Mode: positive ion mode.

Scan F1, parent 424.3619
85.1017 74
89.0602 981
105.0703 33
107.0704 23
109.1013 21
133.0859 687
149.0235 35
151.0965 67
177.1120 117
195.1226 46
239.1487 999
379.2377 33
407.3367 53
[M+NH4]+ of C22H46O6; a weak lead is Laureth-5, CCCCCCCCCCCCOCCOCCOCCOCCOCCO or something close to it. Class: Organooxygen compounds. (p = 0.67). Retention 412 s.
Peak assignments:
- 85.1017: C6H13+
- 151.0965: C6H15O4+
- 195.1226: C8H19O5+
- 239.1487: C10H23O6+ loss of C12H27N
- 407.3367: C22H47O6+ loss of NH3
Ranked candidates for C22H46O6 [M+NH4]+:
- Laureth-5, CCCCCCCCCCCCOCCOCCOCCOCCOCCO (0.67)
- something else (0.33)

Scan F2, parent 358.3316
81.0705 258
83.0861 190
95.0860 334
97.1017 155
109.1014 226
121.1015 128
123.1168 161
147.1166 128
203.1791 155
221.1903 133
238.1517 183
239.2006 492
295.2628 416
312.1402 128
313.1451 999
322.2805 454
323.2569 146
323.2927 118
Tentative composition C21H44NO3+. Retention 410 s.

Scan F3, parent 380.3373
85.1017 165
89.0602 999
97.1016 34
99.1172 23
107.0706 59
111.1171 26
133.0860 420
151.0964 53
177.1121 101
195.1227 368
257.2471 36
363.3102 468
[M+NH4]+ of C20H42O5; probably 3,6,9,12-Tetraoxatetracosan-1-ol, CCCCCCCCCCCCOCCOCCOCCOCCO or a near isomer. Class: Organooxygen compounds. (p = 0.73). Retention 418 s.
Peak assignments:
- 85.1017: C6H13+
- 107.0706: C4H11O3+
- 151.0964: C6H15O4+
- 195.1227: C8H19O5+ loss of C12H27N
- 363.3102: C20H43O5+ loss of NH3
Ranked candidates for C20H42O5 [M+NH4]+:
- 3,6,9,12-Tetraoxatetracosan-1-ol, CCCCCCCCCCCCOCCOCCOCCOCCO (0.73)
- 2-[2-[2-[2-(3-methylundecoxy)ethoxy]ethoxy]ethoxy]ethanol, CCCCCCCCC(C)CCOCCOCCOCCOCCO (0.06)
- something else (0.21)

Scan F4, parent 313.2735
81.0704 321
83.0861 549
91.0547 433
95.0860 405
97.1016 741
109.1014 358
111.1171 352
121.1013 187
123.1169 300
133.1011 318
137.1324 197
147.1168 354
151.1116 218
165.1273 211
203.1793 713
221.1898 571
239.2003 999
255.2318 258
The ion is C19H37O3+. This scan alone may not settle the call. (p = 0.94). Retention 406 s.
Peak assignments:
- 81.0704: C6H9+
- 83.0861: C6H11+
- 91.0547: C7H7+
- 95.0860: C7H11+
- 97.1016: C7H13+
- 109.1014: C8H13+
- 111.1171: C8H15+
- 121.1013: C9H13+ loss of C10H24O3
- 123.1169: C9H15+ loss of C10H22O3
- 133.1011: C10H13+ loss of C9H24O3
- 137.1324: C10H17+ loss of C9H20O3
- 147.1168: C11H15+ loss of C8H22O3
- 151.1116: C10H15O+ loss of C9H22O2
- 165.1273: C11H17O+ loss of C8H20O2
- 239.2003: C15H27O2+ loss of C4H10O
- 255.2318: C16H31O2+ loss of C3H6O

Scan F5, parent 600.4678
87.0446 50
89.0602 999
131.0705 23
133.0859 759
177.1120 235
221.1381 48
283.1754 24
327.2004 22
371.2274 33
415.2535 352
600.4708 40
[M+NH4]+ of C30H62O10; probably Polidocanol, CCCCCCCCCCCCOCCOCCOCCOCCOCCOCCOCCOCCOCCO or a near isomer. (p = 0.86). Retention 407 s.
Peak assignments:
- 87.0446: C4H7O2+
- 89.0602: C4H9O2+
- 133.0859: C6H13O3+
- 177.1120: C8H17O4+
- 221.1381: C10H21O5+
- 415.2535: C18H39O10+ loss of C12H27N
- 600.4708: C30H66NO10+ precursor
Ranked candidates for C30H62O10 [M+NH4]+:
- Polidocanol, CCCCCCCCCCCCOCCOCCOCCOCCOCCOCCOCCOCCOCCO (0.86)
- something else (0.14)

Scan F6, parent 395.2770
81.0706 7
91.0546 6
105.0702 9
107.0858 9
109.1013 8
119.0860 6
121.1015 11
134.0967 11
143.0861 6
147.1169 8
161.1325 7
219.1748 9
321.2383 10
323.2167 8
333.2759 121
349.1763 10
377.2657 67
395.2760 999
Tentative composition C21H40NaO5+. This scan alone may not settle the call. (p = 0.73). Retention 394 s.
Peak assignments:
- 81.0706: C6H9+
- 91.0546: C7H7+
- 105.0702: C8H9+
- 107.0858: C8H11+
- 109.1013: C8H13+
- 119.0860: C9H11+
- 121.1015: C9H13+
- 143.0861: C11H11+
- 147.1169: C11H15+
- 161.1325: C12H17+
- 321.2383: C18H34NaO3+ loss of C3H6O2
- 333.2759: C20H38NaO2+ loss of CH2O3
- 377.2657: C21H38NaO4+ loss of H2O
- 395.2760: C21H40NaO5+ precursor

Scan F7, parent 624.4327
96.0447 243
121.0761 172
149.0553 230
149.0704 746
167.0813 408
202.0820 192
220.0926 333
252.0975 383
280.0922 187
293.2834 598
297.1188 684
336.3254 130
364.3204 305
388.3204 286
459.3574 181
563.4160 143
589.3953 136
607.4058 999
[M+NH4]+ of C32H54N4O7; a weak lead is Rakicidin A, C=C1C=CC(=O)N(C)CC(=O)NC(C(O)C(N)=O)C(=O)OC(C(C)CCCCCCCCCCCC(C)C)C(C)C(=O)N1 or something close to it. Class: Peptidomimetics. (p = 0.52). Retention 410 s.
Peak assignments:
- 96.0447: C5H6NO+
- 121.0761: C7H9N2+
- 149.0553: C4H9N2O4+
- 149.0704: C8H9N2O+
- 167.0813: C8H11N2O2+
- 202.0820: C7H12N3O4+
- 220.0926: C7H14N3O5+
- 252.0975: C11H14N3O4+
- 280.0922: C12H14N3O5+
- 293.2834: C20H37O+
- 297.1188: C12H17N4O5+
- 336.3254: C22H42NO+
- 364.3204: C23H42NO2+
- 388.3204: C25H42NO2+
- 459.3574: C28H47N2O3+ loss of C4H11N3O4
- 563.4160: C31H55N4O5+ loss of CH3NO2
- 589.3953: C32H53N4O6+ loss of H2O + NH3
- 607.4058: C32H55N4O7+ loss of NH3
Ranked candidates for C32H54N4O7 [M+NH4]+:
- Rakicidin A, C=C1C=CC(=O)N(C)CC(=O)NC(C(O)C(N)=O)C(=O)OC(C(C)CCCCCCCCCCCC(C)C)C(C)C(=O)N1 (0.29)
- Rakicidin H, C=C1C=CC(=O)N(C)CC(=O)NC(C(O)C(N)=O)C(=O)OC(C(C)CCCCCCCCCCCCCC)C(C)C(=O)N1 (0.13)
- C=C1C=CC(=O)N(C)CC(=O)NC(C(O)C(N)=O)C(=O)OC(C(C)CCCCCCCCCCCCC(C)C)CC(=O)N1 (0.06)
- something else (0.52)

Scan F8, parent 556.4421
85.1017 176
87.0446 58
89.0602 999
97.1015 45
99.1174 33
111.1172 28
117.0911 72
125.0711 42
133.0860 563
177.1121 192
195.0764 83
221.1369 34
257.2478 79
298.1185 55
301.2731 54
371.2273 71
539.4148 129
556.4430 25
[M+NH4]+ of C28H58O9; a weak lead is Octaethylene glycol monododecyl ether, CCCCCCCCCCCCOCCOCCOCCOCCOCCOCCOCCOCCO or something close to it. Class: Organooxygen compounds. (p = 0.58). Retention 416 s.
Peak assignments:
- 85.1017: C6H13+
- 87.0446: C4H7O2+
- 89.0602: C4H9O2+
- 97.1015: C7H13+
- 117.0911: C6H13O2+
- 133.0860: C6H13O3+
- 177.1121: C8H17O4+
- 257.2478: C16H33O2+
- 301.2731: C18H37O3+
- 371.2273: C16H35O9+ loss of C12H27N
- 539.4148: C28H59O9+ loss of NH3
- 556.4430: C28H62NO9+ precursor
Ranked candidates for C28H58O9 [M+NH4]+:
- Octaethylene glycol monododecyl ether, CCCCCCCCCCCCOCCOCCOCCOCCOCCOCCOCCOCCO (0.58)
- something else (0.42)

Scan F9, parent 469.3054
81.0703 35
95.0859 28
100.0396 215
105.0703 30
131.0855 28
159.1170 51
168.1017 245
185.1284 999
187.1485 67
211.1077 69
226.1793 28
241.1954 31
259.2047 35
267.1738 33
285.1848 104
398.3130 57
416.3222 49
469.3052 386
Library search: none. Candidate ion formulas, none certain: C28H41N2O4+ 0.72. Top candidate: [M+H]+ of C28H40N2O4. Assuming C28H41N2O4+: fragment formulas: 285.1848 C19H25O2+, 211.1077 C10H15N2O3+, 187.1485 C14H19+, 185.1284 C9H17N2O2+, 168.1017 C9H14NO2+, 159.1170 C12H15+, 100.0396 C4H6NO2+. Retention 393 s.

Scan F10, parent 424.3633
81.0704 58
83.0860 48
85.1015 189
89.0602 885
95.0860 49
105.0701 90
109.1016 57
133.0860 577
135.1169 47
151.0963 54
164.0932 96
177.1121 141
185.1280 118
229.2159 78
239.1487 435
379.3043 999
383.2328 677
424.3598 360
[M+NH4]+ of C22H46O6; a weak lead is Laureth-5, CCCCCCCCCCCCOCCOCCOCCOCCOCCO or something close to it. Class: Organooxygen compounds. (p = 0.67). Retention 400 s.
Peak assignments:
- 81.0704: C6H9+
- 83.0860: C6H11+
- 85.1015: C6H13+
- 95.0860: C7H11+
- 105.0701: C8H9+
- 109.1016: C8H13+
- 135.1169: C10H15+
- 151.0963: C6H15O4+
- 229.2159: C14H29O2+ loss of C8H21NO4
- 239.1487: C10H23O6+ loss of C12H27N
- 379.3043: C20H43O6+ loss of C2H7N
- 424.3598: C22H50NO6+ precursor
Ranked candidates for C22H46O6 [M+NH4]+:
- Laureth-5, CCCCCCCCCCCCOCCOCCOCCOCCOCCO (0.67)
- CCCCCCCC(C)CCCOCCOCCOCCOCCOCCO (0.03)
- CCCCCCCCC(C)CCOCCOCCOCCOCCOCCO (0.03)
- something else (0.27)

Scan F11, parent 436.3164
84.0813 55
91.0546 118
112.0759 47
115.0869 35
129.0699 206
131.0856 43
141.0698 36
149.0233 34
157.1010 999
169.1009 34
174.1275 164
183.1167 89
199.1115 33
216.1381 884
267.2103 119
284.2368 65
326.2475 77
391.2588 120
Tentative composition C24H42N3O4+. (p = 0.78). Retention 397 s.
Peak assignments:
- 84.0813: C5H10N+
- 91.0546: C7H7+
- 112.0759: C6H10NO+
- 129.0699: C10H9+
- 131.0856: C10H11+
- 157.1010: C12H13+
- 174.1275: C12H16N+
- 183.1167: C14H15+
- 216.1381: C14H18NO+
- 284.2368: C20H30N+ loss of C4H12N2O4
- 326.2475: C22H32NO+ loss of C2H10N2O3
- 391.2588: C22H35N2O4+ loss of C2H7N

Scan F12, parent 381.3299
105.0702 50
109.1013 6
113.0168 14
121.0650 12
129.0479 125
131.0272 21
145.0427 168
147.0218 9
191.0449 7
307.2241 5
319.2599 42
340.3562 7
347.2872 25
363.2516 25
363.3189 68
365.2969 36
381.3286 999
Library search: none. Formula: undetermined. Neutral losses: H2O to 363.3189. Fragments with one fitting formula: 121.0650 C8H9O+, 105.0702 C8H9+. Retention 386 s.

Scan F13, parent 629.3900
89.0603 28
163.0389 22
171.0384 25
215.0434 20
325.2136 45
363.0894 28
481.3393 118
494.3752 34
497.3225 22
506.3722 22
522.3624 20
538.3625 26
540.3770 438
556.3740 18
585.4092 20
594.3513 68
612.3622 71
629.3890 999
Tentative composition C32H54N4NaO7+. (p = 0.51). Retention 414 s.
Peak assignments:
- 163.0389: C9H7O3+
- 171.0384: C4H8N2NaO4+
- 215.0434: C9H8N2NaO3+
- 363.0894: C13H16N4NaO7+
- 494.3752: C31H48N3O2+ loss of CH6NNaO5
- 506.3722: C30H49N3NaO2+ loss of C2H5NO5
- 612.3622: C32H51N3NaO7+ loss of NH3
- 629.3890: C32H54N4NaO7+ precursor

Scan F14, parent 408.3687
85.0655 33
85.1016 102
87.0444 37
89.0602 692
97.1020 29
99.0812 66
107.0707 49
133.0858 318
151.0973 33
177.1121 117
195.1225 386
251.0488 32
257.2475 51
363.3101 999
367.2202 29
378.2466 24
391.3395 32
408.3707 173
[M+NH4]+ of C22H46O5; a weak lead is 2-[2-[2-(2-tetradecoxyethoxy)ethoxy]ethoxy]ethanol, CCCCCCCCCCCCCCOCCOCCOCCOCCO or something close to it. (p = 0.50). Retention 419 s.
Peak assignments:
- 85.1016: C6H13+
- 99.0812: C6H11O+
- 107.0707: C4H11O3+
- 195.1225: C8H19O5+
- 363.3101: C20H43O5+ loss of C2H7N
- 408.3707: C22H50NO5+ precursor
Ranked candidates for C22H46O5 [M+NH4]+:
- 2-[2-[2-(2-tetradecoxyethoxy)ethoxy]ethoxy]ethanol, CCCCCCCCCCCCCCOCCOCCOCCOCCO (0.24)
- something else (0.76)

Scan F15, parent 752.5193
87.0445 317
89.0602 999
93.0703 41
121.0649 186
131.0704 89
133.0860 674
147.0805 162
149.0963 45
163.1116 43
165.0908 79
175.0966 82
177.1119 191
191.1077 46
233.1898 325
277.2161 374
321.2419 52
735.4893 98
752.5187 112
[M+NH4]+ of C38H70O13; best candidate, uncertain: CC(C)(C)CC(C)(C)c1ccc(OCCOCCOCCOCCOCCOCCOCCOCCOCCOCCOCCOCCO)cc1. Class: Benzene and substituted derivatives. (p = 0.59). Retention 400 s.
Peak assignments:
- 87.0445: C4H7O2+
- 89.0602: C4H9O2+
- 93.0703: C7H9+
- 121.0649: C8H9O+
- 131.0704: C6H11O3+
- 133.0860: C6H13O3+
- 147.0805: C10H11O+
- 149.0963: C10H13O+
- 163.1116: C11H15O+
- 165.0908: C10H13O2+
- 175.0966: C8H15O4+
- 177.1119: C8H17O4+
- 191.1077: C12H15O2+
- 233.1898: C16H25O+
- 277.2161: C18H29O2+
- 321.2419: C20H33O3+
- 735.4893: C38H71O13+ loss of NH3
- 752.5187: C38H74NO13+ precursor
Ranked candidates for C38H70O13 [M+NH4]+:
- CC(C)(C)CC(C)(C)c1ccc(OCCOCCOCCOCCOCCOCCOCCOCCOCCOCCOCCOCCO)cc1 (0.59)
- CCCCCCCCc1ccc(OCCOCCOCCOCCOCCOCCOCCOCCOCCOCCOCCOCCO)cc1 (0.08)
- something else (0.33)

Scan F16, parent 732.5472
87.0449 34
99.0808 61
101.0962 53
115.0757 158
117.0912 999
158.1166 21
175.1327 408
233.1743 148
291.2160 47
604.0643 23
[M+NH4]+ of C36H74O13, probably PPG (12), CC(O)COC(C)COC(C)COC(C)COC(C)COC(C)COC(C)COC(C)COC(C)COC(C)COC(C)COC(C)CO. Class: Organooxygen compounds. (p = 0.89). Retention 385 s.
Peak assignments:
- 99.0808: C6H11O+
- 101.0962: C6H13O+
- 115.0757: C6H11O2+
- 117.0912: C6H13O2+
- 175.1327: C9H19O3+
- 233.1743: C12H25O4+
- 291.2160: C15H31O5+
Ranked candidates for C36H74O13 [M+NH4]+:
- PPG (12), CC(O)COC(C)COC(C)COC(C)COC(C)COC(C)COC(C)COC(C)COC(C)COC(C)COC(C)COC(C)CO (0.89)
- something else (0.11)

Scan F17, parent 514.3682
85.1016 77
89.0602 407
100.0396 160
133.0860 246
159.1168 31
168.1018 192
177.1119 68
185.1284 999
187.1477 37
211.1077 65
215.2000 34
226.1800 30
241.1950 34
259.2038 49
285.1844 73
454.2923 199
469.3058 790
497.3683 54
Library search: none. Formula: undetermined. Fragments with one fitting formula: 100.0396 C4H6NO2+, 89.0602 C4H9O2+, 85.1016 C6H13+. Often a marker: 89.0602 (polyethylene glycol unit); isomers are possible. Retention 391 s.

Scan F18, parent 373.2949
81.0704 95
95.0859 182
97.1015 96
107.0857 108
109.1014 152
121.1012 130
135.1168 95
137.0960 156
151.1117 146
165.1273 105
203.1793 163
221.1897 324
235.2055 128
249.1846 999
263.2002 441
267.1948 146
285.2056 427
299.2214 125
C21H41O5+; most likely C21H40O5 as [M+H]+. No structure assigned. Some main peaks are unassigned, so the spectrum may be mixed. Retention 388 s.

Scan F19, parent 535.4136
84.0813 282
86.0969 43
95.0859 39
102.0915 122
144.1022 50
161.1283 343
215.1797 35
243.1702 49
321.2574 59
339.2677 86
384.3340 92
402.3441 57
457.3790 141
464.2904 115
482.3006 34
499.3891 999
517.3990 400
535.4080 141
C31H55N2O5+; most likely C31H54N2O5 as [M+H]+. No structure assigned. Class: Steroids and steroid derivatives. (p = 0.88). Retention 393 s.
Peak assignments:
- 84.0813: C5H10N+
- 86.0969: C5H12N+
- 102.0915: C5H12NO+
- 144.1022: C7H14NO2+
- 161.1283: C7H17N2O2+
- 243.1702: C12H23N2O3+
- 457.3790: C29H49N2O2+ loss of C2H6O3
- 499.3891: C31H51N2O3+ loss of 2 H2O
- 517.3990: C31H53N2O4+ loss of H2O
- 535.4080: C31H55N2O5+ precursor
Ranked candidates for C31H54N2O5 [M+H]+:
- CC(=O)N(O)CCCCCNC(=O)CCC(C)C1CCC2C3CCC4CC(O)CCC4(C)C3CC(O)C12C (in silico) (0.19)
- something else (0.81)

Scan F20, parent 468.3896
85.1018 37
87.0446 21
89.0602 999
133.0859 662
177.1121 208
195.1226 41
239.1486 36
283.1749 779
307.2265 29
C24H54NO7+; most likely C24H50O7 as [M+NH4]+. No structure assigned. Class: Organooxygen compounds. (p = 0.84). Retention 408 s.
Peak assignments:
- 195.1226: C8H19O5+
- 283.1749: C12H27O7+ loss of C12H27N
Ranked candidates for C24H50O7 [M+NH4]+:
- Hexaethylene glycol monododecyl ether, CCCCCCCCCCCCOCCOCCOCCOCCOCCOCCO (0.38)
- CCCCCCCCCCC(C)OCCOCCOCCOCCOCCOCCO (in silico) (0.05)
- something else (0.57)

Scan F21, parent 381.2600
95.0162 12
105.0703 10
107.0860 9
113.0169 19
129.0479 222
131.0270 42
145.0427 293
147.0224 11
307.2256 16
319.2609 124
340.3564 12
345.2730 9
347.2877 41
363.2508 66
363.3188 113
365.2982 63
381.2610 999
The ion is C20H38NaO5+. This ion alone may not settle the call. Retention 390 s.

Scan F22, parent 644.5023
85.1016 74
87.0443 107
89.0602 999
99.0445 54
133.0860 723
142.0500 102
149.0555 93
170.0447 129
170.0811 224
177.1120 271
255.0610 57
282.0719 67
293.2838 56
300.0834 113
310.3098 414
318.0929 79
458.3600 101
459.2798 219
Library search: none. Formula: undetermined. Fragments with one fitting formula: 142.0500 C6H8NO3+, 99.0445 C5H7O2+, 89.0602 C4H9O2+, 87.0443 C4H7O2+, 85.1016 C6H13+. Often a marker: 89.0602 (polyethylene glycol unit); isomers are possible. Retention 410 s.

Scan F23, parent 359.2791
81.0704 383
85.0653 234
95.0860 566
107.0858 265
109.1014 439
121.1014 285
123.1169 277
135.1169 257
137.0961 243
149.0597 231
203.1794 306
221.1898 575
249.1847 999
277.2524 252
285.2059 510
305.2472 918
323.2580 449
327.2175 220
C20H39O5+; most likely C20H38O5 as [M+H]+. No structure assigned. (p = 0.98). Retention 389 s.
Peak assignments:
- 81.0704: C6H9+
- 85.0653: C5H9O+
- 95.0860: C7H11+
- 107.0858: C8H11+
- 109.1014: C8H13+
- 121.1014: C9H13+
- 123.1169: C9H15+
- 135.1169: C10H15+
- 137.0961: C9H13O+
- 149.0597: C9H9O2+
- 277.2524: C19H33O+ loss of CH6O4
- 285.2059: C16H29O4+ loss of C4H10O
- 305.2472: C20H33O2+ loss of 3 H2O
- 323.2580: C20H35O3+ loss of 2 H2O

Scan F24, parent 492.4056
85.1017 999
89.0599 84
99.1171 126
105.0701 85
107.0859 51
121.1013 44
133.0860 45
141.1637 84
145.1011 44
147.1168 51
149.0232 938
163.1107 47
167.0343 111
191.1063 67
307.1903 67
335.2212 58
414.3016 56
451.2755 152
C30H54NO4+; most likely C30H50O4 as [M+NH4]+. No structure assigned. Class: Benzene and substituted derivatives. (p = 0.90). Retention 403 s.
Peak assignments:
- 85.1017: C6H13+
- 99.1171: C7H15+
- 105.0701: C8H9+
- 107.0859: C8H11+
- 121.1013: C9H13+
- 141.1637: C10H21+
- 145.1011: C11H13+
- 147.1168: C11H15+
- 149.0232: C8H5O3+
- 167.0343: C8H7O4+
- 191.1063: C12H15O2+
- 307.1903: C18H27O4+ loss of C12H27N
- 335.2212: C20H31O4+ loss of C10H23N
Ranked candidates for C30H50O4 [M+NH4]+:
- Diundecyl phthalate, CCCCCCCCCCCOC(=O)c1ccccc1C(=O)OCCCCCCCCCCC (0.04)
- bis(9-methyldecyl) benzene-1,4-dicarboxylate, CC(C)CCCCCCCCOC(=O)c1ccc(C(=O)OCCCCCCCCC(C)C)cc1 (0.03)
- CCCCCCCCCCCCOC(=O)c1ccc(C(=O)OCCCCCCCCCC)cc1 (in silico) (0.03)
- something else (0.90)

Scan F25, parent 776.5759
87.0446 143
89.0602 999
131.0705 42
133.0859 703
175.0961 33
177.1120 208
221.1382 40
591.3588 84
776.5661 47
Tentative composition C38H82NO14+. Class: Organooxygen compounds. (p = 0.50). Retention 406 s.
Peak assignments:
- 87.0446: C4H7O2+
- 89.0602: C4H9O2+
- 131.0705: C6H11O3+
- 133.0859: C6H13O3+
- 177.1120: C8H17O4+
- 591.3588: C26H55O14+ loss of C12H27N
- 776.5661: C38H82NO14+ precursor
Ranked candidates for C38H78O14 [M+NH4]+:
- CCCCCCCCCCCCOCCOCCOCCOCCOCCOCCOCCOCCOCCOCCOCCOCCOCCO (0.42)
- something else (0.58)

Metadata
The study covers: Streptomyces, Micromonospora, Actinomadura, Verrucosispora
Instrument: Q Exactive
Medium: medium A1
Time: 7 days
Material: bacterial culture crude extract
Method: Q Exactive, C18, positive mode
Extract: ethyl acetate
Strain: PTE-024
Title: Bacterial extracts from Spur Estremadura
